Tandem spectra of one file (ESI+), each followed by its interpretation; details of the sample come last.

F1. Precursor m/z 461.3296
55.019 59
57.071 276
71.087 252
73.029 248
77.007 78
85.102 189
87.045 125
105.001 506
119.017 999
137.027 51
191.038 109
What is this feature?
Tentative composition C25H49O5S+. tR 11.5 min.
Annotated peaks: 191.038 C7H11O4S+; 137.027 C4H9O3S+; 119.017 C4H7O2S+; 105.001 C3H5O2S+; 87.045 C4H7O2+; 85.102 C6H13+; 77.007 C2H5OS+; 73.029 C3H5O2+; 71.087 C5H11+; 57.071 C4H9+; 55.019 C3H3O+

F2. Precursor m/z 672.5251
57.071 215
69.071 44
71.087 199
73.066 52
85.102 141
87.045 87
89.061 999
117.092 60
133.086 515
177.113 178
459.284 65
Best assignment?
[M+NH4]+ of C34H70O11; a weak lead is CCCCCCCCCCCCCCOCCOCCOCCOCCOCCOCCOCCOCCOCCOCCO or something close to it. Class: Organooxygen compounds. tR 12.0 min.
Ranked candidates for C34H70O11 [M+NH4]+: CCCCCCCCCCCCCCOCCOCCOCCOCCOCCOCCOCCOCCOCCOCCO 59%; other 41%
Annotated peaks: 459.284 C20H43O11+; 117.092 C6H13O2+; 89.061 C4H9O2+; 87.045 C4H7O2+; 85.102 C6H13+; 73.066 C4H9O+; 71.087 C5H11+; 69.071 C5H9+; 57.071 C4H9+

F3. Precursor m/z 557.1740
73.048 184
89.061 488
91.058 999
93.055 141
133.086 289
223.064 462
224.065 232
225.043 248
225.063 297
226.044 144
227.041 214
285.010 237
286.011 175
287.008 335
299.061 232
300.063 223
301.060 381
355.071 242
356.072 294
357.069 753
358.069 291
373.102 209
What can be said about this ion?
Small ions: 93.055 C3H9O3+, 89.061 C4H9O2+. Possible markers: 89.061 (polyethylene glycol unit). tR 11.5 min.

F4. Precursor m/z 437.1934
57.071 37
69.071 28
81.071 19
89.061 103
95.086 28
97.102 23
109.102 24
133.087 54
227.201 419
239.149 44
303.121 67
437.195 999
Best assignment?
Tentative composition C24H30NaO6+. This spectrum alone may not be enough to confirm it. tR 11.1 min.

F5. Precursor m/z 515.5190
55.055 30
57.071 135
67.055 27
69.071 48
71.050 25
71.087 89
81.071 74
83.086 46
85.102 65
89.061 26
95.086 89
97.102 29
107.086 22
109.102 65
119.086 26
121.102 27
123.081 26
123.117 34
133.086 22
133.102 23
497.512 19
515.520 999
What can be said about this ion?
Neutral losses: H2O to 497.512. Small ions: 123.117 C9H15+, 123.081 C8H11O+, 121.102 C9H13+, 119.086 C9H11+, 109.102 C8H13+, 107.086 C8H11+, 97.102 C7H13+, 95.086 C7H11+, 89.061 C4H9O2+, 85.102 C6H13+, 83.086 C6H11+, 81.071 C6H9+, 71.087 C5H11+, 71.050 C4H7O+, 67.055 C5H7+. Possible markers: 89.061 (polyethylene glycol unit). tR 12.9 min.

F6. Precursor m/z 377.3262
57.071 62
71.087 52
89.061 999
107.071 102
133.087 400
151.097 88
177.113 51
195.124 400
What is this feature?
[M+H]+ of C21H44O5; a weak lead is 2-[2-[2-(2-tridecoxyethoxy)ethoxy]ethoxy]ethanol, CCCCCCCCCCCCCOCCOCCOCCOCCO or something close to it. Class: Organooxygen compounds. tR 12.3 min.
Ranked candidates for C21H44O5 [M+H]+: 2-[2-[2-(2-tridecoxyethoxy)ethoxy]ethoxy]ethanol, CCCCCCCCCCCCCOCCOCCOCCOCCO 61%; other 39%
Annotated peaks: 195.124 C8H19O5+ loss of C13H26; 151.097 C6H15O4+; 107.071 C4H11O3+; 71.087 C5H11+; 57.071 C4H9+

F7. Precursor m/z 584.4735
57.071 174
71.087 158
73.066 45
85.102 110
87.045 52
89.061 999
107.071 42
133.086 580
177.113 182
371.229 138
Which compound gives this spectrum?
[M+NH4]+ of C30H62O9; a weak lead is CCCCCCCCCCCCCCOCCOCCOCCOCCOCCOCCOCCOCCO or something close to it. Class: Organooxygen compounds. tR 12.3 min.
Ranked candidates for C30H62O9 [M+NH4]+: CCCCCCCCCCCCCCOCCOCCOCCOCCOCCOCCOCCOCCO 57%; other 43%
Annotated peaks: 371.229 C16H35O9+; 107.071 C4H11O3+; 89.061 C4H9O2+; 87.045 C4H7O2+; 85.102 C6H13+; 73.066 C4H9O+; 71.087 C5H11+; 57.071 C4H9+

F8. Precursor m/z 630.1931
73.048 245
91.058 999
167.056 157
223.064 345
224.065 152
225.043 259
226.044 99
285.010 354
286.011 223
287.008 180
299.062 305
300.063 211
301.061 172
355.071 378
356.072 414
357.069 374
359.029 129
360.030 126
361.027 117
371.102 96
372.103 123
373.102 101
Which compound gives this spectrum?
Not annotated. tR 11.8 min.

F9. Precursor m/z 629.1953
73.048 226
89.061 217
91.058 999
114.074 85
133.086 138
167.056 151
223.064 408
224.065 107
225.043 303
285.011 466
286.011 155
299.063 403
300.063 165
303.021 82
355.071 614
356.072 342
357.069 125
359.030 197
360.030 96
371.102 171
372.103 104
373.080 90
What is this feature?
Likely siloxane background ion. tR 11.8 min.

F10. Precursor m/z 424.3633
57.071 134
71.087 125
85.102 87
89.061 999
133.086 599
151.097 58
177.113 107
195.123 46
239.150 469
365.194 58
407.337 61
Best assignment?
[M+NH4]+ of C22H46O6; probably Laureth-5, CCCCCCCCCCCCOCCOCCOCCOCCOCCO or a near isomer. Class: Organooxygen compounds. tR 11.8 min.
Ranked candidates for C22H46O6 [M+NH4]+: Laureth-5, CCCCCCCCCCCCOCCOCCOCCOCCOCCO 79%; other 21%
Annotated peaks: 239.150 C10H23O6+ loss of C12H27N; 195.123 C8H19O5+; 151.097 C6H15O4+; 85.102 C6H13+; 71.087 C5H11+; 57.071 C4H9+

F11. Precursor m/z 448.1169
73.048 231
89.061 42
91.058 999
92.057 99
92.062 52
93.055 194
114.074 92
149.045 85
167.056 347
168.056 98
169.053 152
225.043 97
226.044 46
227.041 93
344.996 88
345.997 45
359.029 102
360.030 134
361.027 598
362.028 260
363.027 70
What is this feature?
Likely metal adduct ion. tR 11.1 min.

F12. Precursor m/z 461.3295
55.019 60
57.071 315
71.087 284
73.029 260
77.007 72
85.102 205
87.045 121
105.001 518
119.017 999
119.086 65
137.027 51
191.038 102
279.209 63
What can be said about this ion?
Likely formula C25H48O5S ([M+H]+, ion C25H49O5S+). tR 12.2 min.
Ranked candidates for C25H48O5S [M+H]+: CCCCCCCCCCCCCCCCCCOC(=O)CCS(=O)CCC(=O)OC (in silico) 19%; other 81%
Annotated peaks: 191.038 C7H11O4S+; 137.027 C4H9O3S+; 119.086 C9H11+; 119.017 C4H7O2S+; 105.001 C3H5O2S+; 87.045 C4H7O2+; 85.102 C6H13+; 77.007 C2H5OS+; 73.029 C3H5O2+; 71.087 C5H11+; 57.071 C4H9+; 55.019 C3H3O+

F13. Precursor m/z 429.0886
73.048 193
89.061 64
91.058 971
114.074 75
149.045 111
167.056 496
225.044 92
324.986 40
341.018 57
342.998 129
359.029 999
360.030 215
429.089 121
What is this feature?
Likely siloxane background ion. tR 11.1 min.

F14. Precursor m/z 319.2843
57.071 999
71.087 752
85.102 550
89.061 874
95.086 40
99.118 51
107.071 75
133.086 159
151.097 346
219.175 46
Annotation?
Likely formula C18H38O4 ([M+H]+, ion C18H39O4+). Class: Organooxygen compounds. tR 11.3 min.
Ranked candidates for C18H38O4 [M+H]+: Triethylene Glycol Monododecyl Ether, CCCCCCCCCCCCOCCOCCOCCO 30%; other 70%
Annotated peaks: 151.097 C6H15O4+ loss of C12H24; 107.071 C4H11O3+; 99.118 C7H15+; 95.086 C7H11+; 85.102 C6H13+; 71.087 C5H11+; 57.071 C4H9+

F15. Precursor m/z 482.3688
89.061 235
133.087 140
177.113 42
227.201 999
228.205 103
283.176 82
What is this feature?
[M+NH4]+ of C24H48O8; a weak lead is CCCCCCCCCCCC(=O)OCCOCCOCCOCCOCCOCCO or something close to it. Class: Fatty Acyls. tR 11.0 min.
Ranked candidates for C24H48O8 [M+NH4]+: CCCCCCCCCCCC(=O)OCCOCCOCCOCCOCCOCCO 52%; other 48%
Annotated peaks: 283.176 C12H27O7+ loss of C12H25NO; 227.201 C14H27O2+; 89.061 C4H9O2+

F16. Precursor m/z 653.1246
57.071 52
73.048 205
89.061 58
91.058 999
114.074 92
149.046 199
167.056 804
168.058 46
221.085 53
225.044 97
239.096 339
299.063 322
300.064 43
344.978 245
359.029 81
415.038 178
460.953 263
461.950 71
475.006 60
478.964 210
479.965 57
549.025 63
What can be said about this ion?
Likely siloxane background ion. tR 10.8 min.

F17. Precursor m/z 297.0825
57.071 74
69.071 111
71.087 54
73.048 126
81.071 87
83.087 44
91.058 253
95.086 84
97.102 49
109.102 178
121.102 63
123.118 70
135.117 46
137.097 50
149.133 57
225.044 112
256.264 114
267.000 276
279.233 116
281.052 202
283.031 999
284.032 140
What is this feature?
Small ions: 95.086 C7H11+, 81.071 C6H9+, 71.087 C5H11+, 69.071 C5H9+. tR 11.1 min.

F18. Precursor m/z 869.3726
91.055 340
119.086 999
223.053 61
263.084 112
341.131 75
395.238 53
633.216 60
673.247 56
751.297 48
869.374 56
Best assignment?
Likely formula C53H58O7P2 ([M+H]+, ion C53H59O7P2+). tR 12.6 min.
Ranked candidates for C53H58O7P2 [M+H]+: CC(C)(c1ccccc1)c1ccc(OP2OCC3(CO2)COP(=O)(Oc2ccc(C(C)(C)c4ccccc4)cc2C(C)(C)c2ccccc2)OC3)c(C(C)(C)c2ccccc2)c1 (in silico) 15%; other 85%
Annotated peaks: 869.374 C53H59O7P2+ precursor; 395.238 C22H36O4P+; 341.131 C20H22O3P+; 263.084 C14H16O3P+; 223.053 C11H12O3P+; 119.086 C9H11+; 91.055 C7H7+

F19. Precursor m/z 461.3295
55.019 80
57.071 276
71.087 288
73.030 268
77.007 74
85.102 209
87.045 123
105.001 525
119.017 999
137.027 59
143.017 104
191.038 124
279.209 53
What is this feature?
Likely formula C25H48O5S ([M+H]+, ion C25H49O5S+). tR 13.6 min.
Ranked candidates for C25H48O5S [M+H]+: CCCCCCCCCCCCCCCCCCOC(=O)CCS(=O)CCC(=O)OC (in silico) 19%; other 81%
Annotated peaks: 191.038 C7H11O4S+; 143.017 C6H7O2S+; 137.027 C4H9O3S+; 119.017 C4H7O2S+; 105.001 C3H5O2S+; 87.045 C4H7O2+; 85.102 C6H13+; 77.007 C2H5OS+; 73.030 C3H5O2+; 71.087 C5H11+; 57.071 C4H9+; 55.019 C3H3O+

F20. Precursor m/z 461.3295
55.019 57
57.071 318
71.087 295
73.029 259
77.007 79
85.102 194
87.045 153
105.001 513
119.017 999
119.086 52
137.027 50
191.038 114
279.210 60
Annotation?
Likely formula C25H48O5S ([M+H]+, ion C25H49O5S+). tR 12.8 min.
Ranked candidates for C25H48O5S [M+H]+: CCCCCCCCCCCCCCCCCCOC(=O)CCS(=O)CCC(=O)OC (in silico) 19%; other 81%
Annotated peaks: 191.038 C7H11O4S+; 137.027 C4H9O3S+; 119.086 C9H11+; 119.017 C4H7O2S+; 105.001 C3H5O2S+; 87.045 C4H7O2+; 85.102 C6H13+; 77.007 C2H5OS+; 73.029 C3H5O2+; 71.087 C5H11+; 57.071 C4H9+; 55.019 C3H3O+

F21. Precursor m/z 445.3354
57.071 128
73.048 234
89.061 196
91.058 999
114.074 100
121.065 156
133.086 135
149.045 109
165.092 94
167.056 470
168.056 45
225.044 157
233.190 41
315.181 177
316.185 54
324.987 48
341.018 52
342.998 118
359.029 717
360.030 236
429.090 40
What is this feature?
Ion formula C24H46NO6+; adduct and structure open. What was isolated is the M+1 isotope of that ion. tR 11.0 min.

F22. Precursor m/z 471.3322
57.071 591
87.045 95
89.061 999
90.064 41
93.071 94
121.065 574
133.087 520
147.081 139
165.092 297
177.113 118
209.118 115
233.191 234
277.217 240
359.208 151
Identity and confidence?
[M+H]+ of C26H46O7, probably CC(C)(C)CC(C)(C)c1ccc(OCCOCCOCCOCCOCCOCCO)cc1. Class: Benzene and substituted derivatives. tR 10.8 min.
Ranked candidates for C26H46O7 [M+H]+: CC(C)(C)CC(C)(C)c1ccc(OCCOCCOCCOCCOCCOCCO)cc1 76%; other 24%
Annotated peaks: 359.208 C18H31O7+ loss of C8H16; 277.217 C18H29O2+ loss of C8H18O5; 233.191 C16H25O+; 209.118 C12H17O3+; 165.092 C10H13O2+; 147.081 C10H11O+; 121.065 C8H9O+; 93.071 C7H9+; 87.045 C4H7O2+; 57.071 C4H9+

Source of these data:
Method: laboratory 12
Run type: blank
Title: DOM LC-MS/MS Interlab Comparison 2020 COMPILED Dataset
